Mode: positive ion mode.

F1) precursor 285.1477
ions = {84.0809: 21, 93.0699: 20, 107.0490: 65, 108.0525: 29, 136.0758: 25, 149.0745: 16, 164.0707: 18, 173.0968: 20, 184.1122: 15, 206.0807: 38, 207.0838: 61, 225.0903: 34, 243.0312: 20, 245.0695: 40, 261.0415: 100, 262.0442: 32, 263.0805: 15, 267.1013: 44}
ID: By mass alone: 136.0758 C8H10NO+, 107.0490 C7H7O+, 93.0699 C7H9+, 84.0809 C5H10N+. Eluted at 3.2 min.

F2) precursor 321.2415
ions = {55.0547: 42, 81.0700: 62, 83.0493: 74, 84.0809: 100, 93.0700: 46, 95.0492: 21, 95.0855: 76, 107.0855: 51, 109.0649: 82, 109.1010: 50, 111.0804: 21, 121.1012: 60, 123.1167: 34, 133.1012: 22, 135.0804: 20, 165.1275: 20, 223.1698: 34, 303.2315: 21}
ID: Losses from the precursor: H2O to 303.2315. By mass alone: 165.1275 C11H17O+, 135.0804 C9H11O+, 133.1012 C10H13+, 123.1167 C9H15+, 121.1012 C9H13+, 111.0804 C7H11O+, 109.1010 C8H13+, 109.0649 C7H9O+, 107.0855 C8H11+, 95.0855 C7H11+, 95.0492 C6H7O+, 93.0700 C7H9+, 84.0809 C5H10N+, 83.0493 C5H7O+, 81.0700 C6H9+, 55.0547 C4H7+. Eluted at 3.4 min.

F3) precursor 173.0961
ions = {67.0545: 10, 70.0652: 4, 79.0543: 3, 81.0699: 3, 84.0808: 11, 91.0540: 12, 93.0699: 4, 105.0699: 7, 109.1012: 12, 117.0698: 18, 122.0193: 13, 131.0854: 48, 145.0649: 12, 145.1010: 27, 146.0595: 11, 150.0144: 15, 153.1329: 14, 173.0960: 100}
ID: Losses from the precursor: CO to 145.1010, C2H4 to 145.0649, C2H2O to 131.0854. By mass alone: 145.1010 C11H13+, 131.0854 C10H11+, 117.0698 C9H9+, 109.1012 C8H13+, 105.0699 C8H9+, 93.0699 C7H9+, 91.0540 C7H7+, 81.0699 C6H9+, 79.0543 C6H7+, 67.0545 C5H7+. Eluted at 3.2 min.

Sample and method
Organism: Mus musculus
Mass spectrometer: Q Exactive
Study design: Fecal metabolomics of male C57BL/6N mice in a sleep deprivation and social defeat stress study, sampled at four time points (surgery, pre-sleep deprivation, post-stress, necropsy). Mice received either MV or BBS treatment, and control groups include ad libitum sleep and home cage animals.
Extract: methanol-water (1:1)
Method: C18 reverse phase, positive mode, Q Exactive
Time: post stress
Material: stool
Sleep: sleep deprivation
Treatment: BBS (control)
Latitude and longitude as deposited: 42.06 N, 87.67 W
Strain: C57BL/6N
Project: ONR Primary - Stool
MassIVE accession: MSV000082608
